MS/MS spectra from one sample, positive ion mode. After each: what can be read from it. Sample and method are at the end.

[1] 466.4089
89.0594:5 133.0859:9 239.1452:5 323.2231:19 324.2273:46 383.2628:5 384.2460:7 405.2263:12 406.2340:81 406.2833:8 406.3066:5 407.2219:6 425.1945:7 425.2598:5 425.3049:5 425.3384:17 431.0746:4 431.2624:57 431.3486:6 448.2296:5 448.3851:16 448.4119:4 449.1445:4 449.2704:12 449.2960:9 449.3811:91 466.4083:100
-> Tentatively CCCCCCCCCCCCCCCOCCOCCOCCOCCOCCO or a related isomer (C25H52O6, [M+NH4]+). It comes off at 3.2 min.

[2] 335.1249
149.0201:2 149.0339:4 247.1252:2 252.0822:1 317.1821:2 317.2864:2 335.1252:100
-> Composition C19H20NaO4+; not identified further. A better scan would help confirm this. It comes off at 3.2 min.

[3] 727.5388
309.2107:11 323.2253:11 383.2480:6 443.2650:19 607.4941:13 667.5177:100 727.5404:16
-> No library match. Candidate ion formulas, none certain: C40H76N2O7P+ 0.23. Mass differences fit C2H4O2 to 667.5177. It comes off at 3.3 min.

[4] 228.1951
55.0570:7 57.0712:2 65.0413:3 67.0558:14 69.0717:4 79.0538:3[C6H7+] 81.0700:12[C6H9+] 83.0858:7[C6H11+] 91.0551:2[C7H7+] 93.0682:4 95.0862:22[C7H11+] 97.1027:5 99.0818:2 105.0711:3 109.1011:17[C8H13+] 111.0826:3 115.0772:3 119.0840:4 121.0999:3 123.0813:2[C8H11O+] 123.1162:3[C9H15+] 127.0872:6 129.0899:3[C7H13O2+] 133.0987:8 135.1182:2 137.0960:5 141.0925:3 147.1172:6[C11H15+] 149.1322:3[C11H17+] 151.1476:6[C11H19+] 155.1046:2 175.1478:40[C13H19+] 193.1584:29[C13H21O+] 210.1857:2[C13H24NO+] 211.1701:25[C13H23O2+] 228.1956:100[precursor]
-> Composition C13H26NO2+; not identified further. Likely class: Fatty Acyls. A better scan would help confirm this. (p = 0.95). It comes off at 3.3 min.

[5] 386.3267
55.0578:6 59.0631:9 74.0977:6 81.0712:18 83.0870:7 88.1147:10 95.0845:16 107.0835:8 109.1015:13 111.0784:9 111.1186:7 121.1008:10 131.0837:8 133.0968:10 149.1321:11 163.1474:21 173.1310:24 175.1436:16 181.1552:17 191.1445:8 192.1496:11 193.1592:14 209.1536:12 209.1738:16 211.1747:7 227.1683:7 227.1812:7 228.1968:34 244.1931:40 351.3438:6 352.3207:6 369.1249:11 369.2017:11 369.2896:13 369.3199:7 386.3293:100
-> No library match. No confident formula. Small ions: 149.1321 C11H17+, 133.0968 C5H13N2O2+, 121.1008 C9H13+, 109.1015 C8H13+. It comes off at 3.3 min.

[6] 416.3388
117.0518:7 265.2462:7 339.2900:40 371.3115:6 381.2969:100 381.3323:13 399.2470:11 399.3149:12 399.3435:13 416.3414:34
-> Composition C23H46NO5+; not identified further. A better scan would help confirm this. It comes off at 3.4 min.

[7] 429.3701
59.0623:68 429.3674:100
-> Composition C24H49N2O4+; not identified further. This ion alone may not settle the call. It comes off at 3.4 min.

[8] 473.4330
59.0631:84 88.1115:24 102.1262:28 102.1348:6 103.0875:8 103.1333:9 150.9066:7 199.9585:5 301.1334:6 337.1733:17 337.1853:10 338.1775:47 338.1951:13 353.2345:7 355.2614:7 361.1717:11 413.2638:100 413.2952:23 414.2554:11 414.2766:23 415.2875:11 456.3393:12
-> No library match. No confident formula. Small ions: 103.0875 C4H11N2O+, 88.1115 C5H14N+. It comes off at 3.4 min.

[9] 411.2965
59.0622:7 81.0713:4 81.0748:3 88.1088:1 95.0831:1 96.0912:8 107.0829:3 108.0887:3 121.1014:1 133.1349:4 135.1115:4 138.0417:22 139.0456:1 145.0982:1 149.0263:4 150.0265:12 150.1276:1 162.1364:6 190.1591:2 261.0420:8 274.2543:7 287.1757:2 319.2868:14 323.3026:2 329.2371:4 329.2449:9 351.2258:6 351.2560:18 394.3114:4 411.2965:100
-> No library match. No confident formula. Small ions: 150.1276 C10H16N+, 121.1014 C9H13+. It comes off at 3.4 min.

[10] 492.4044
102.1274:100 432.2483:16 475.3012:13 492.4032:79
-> Ion formula probably C30H54NO4+. A better scan would help confirm this. (p = 0.79). It comes off at 3.4 min.

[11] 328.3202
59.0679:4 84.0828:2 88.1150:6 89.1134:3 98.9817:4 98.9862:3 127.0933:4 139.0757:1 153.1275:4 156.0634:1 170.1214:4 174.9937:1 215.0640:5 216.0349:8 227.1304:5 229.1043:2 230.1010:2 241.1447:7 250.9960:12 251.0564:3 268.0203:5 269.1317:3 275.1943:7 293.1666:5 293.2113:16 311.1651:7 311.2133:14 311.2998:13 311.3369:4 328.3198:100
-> Ion formula probably C20H42NO2+. A better scan would help confirm this. It comes off at 3.5 min.

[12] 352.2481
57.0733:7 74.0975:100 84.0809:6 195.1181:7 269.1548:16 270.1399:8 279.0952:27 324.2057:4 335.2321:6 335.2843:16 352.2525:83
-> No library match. Candidate ion formulas, none certain: C20H34NO4+ 0.20. Small ions: 84.0809 C5H10N+, 74.0975 C4H12N+. It comes off at 3.5 min.

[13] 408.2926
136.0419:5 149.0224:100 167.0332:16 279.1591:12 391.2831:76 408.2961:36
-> Ion formula probably C24H42NO2S+. A better scan would help confirm this. Some main peaks are unassigned, so the spectrum may be mixed. It comes off at 3.5 min.

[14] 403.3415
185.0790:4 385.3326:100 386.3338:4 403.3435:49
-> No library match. Candidate ion formulas, none certain: C23H47O5+ 0.70; C24H43N4O+ 0.12. The first would be C23H46O5 as [M+H]+. It comes off at 3.5 min.

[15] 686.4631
149.0230:30[C8H5O3+] 167.0313:7 205.0864:8[C12H13O3+] 279.1594:35[C16H23O4+] 391.2838:100[C24H39O4+] 545.4210:5[C34H57O5+]
-> Ion formula probably C40H64NO8+. This ion alone may not settle the call. (p = 0.86). It comes off at 3.5 min.

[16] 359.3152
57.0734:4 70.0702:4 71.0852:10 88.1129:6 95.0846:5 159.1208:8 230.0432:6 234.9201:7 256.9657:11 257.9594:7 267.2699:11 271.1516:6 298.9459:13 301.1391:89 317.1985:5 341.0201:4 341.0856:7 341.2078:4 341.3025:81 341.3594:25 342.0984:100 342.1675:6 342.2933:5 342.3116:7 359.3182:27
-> Composition C21H43O4+; not identified further. It comes off at 3.5 min.

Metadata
Sample origin: Homo sapiens
This injection: treatment: BSA-oleate; material: HuH-7_Lok liver cell line cells; medium: delipidated serum DMEM; strain: HuH-7_Lok; genotype: PNPLA3 I148M variant overexpression; dose: 200 µM oleate for 24 h
Title: Metabolomics Workbench ST000679 - GNPS - Functional genomics study on Non Alcoholic fatty liver disease (NAFLD) - part II
